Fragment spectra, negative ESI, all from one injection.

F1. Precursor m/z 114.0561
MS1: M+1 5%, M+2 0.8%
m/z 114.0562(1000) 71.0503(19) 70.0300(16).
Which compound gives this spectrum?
C5H8NO2-; most likely C5H9NO2 as [M-H]-. No structure assigned. RT 2.8 min. CE 40.
Peak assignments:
114.0562 C5H8NO2- precursor
71.0503 C4H7O- (loss of HNCO)
70.0300 C3H4NO- (loss of C2H4O)

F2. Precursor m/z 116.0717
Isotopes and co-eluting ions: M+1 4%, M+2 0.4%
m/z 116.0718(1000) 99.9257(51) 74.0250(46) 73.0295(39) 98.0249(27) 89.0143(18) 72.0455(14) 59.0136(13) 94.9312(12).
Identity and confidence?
Ion formula C5H10NO2-; adduct and structure open. Class: Carboxylic acids and derivatives. RT 3.1 min. CE 40.
Peak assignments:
116.0718 C5H10NO2- precursor
74.0250 C2H4NO2- (loss of C3H6)
73.0295 C3H5O2- (loss of C2H5N)
72.0455 C3H6NO- (loss of C2H4O)
59.0136 C2H3O2- (loss of C3H7N)

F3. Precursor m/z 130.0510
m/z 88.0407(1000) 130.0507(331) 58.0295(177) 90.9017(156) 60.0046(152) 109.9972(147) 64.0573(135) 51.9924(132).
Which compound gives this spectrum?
Best ion formula, uncertain: C5H8NO3-. Class: Carboxylic acids and derivatives. The spectrum may be mixed. RT 2.1 min. CE 40.
Peak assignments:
130.0507 C5H8NO3- precursor
88.0407 C3H6NO2- (loss of C2H2O)
58.0295 C2H4NO- (loss of C3H4O2)

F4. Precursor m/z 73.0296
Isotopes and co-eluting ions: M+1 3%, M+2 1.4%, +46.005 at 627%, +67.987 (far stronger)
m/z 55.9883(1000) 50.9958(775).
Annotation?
Ion formula C3H5O2-; adduct and structure open. Possibly formed in the source. Much of the strong signal is not assigned to this ion. RT 3.0 min. CE 40.

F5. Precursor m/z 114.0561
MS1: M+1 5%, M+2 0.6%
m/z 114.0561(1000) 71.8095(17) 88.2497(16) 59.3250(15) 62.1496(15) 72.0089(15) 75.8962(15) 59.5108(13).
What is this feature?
Best ion formula, uncertain: C5H8NO2-. A better scan would help confirm this. RT 2.3 min. CE 40.

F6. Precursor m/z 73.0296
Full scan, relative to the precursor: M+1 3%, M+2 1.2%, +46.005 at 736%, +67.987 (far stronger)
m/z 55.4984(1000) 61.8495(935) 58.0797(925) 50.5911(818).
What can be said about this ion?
Best ion formula, uncertain: C3H5O2-. Possibly formed in the source. Much of the strong signal is not assigned to this ion. RT 2.3 min. CE 40.

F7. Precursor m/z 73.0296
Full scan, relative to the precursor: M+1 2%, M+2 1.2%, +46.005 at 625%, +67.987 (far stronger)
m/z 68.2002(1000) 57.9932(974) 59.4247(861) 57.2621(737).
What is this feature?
Best ion formula, uncertain: C3H5O2-. Possibly formed in the source. Much of the strong signal is not assigned to this ion. RT 2.5 min. CE 40.

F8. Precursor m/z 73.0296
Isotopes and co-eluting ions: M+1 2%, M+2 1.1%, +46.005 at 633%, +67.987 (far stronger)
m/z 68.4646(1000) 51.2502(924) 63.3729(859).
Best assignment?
Best ion formula, uncertain: C3H5O2-. Possibly formed in the source. Much of the strong signal is not assigned to this ion. RT 2.6 min. CE 40.

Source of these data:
Organism: Mus musculus
Mass spectrometer: Thermo Q Exactive Orbitrap
Study design: Tests whether myeloid arginase-1 activity drives arginine depletion in the pancreatic tumor microenvironment. Orthotopic pancreatic tumors were grown in myeloid Arg1 knockout mice versus floxed controls, or in mice given the arginase inhibitor CB-1158 versus vehicle. Amino acids in tumor interstitial fluid were measured.
Material: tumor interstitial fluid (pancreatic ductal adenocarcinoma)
Genotype: myeloid Arg1 knockout (LysM-Cre; Arg1fl/fl)
Sample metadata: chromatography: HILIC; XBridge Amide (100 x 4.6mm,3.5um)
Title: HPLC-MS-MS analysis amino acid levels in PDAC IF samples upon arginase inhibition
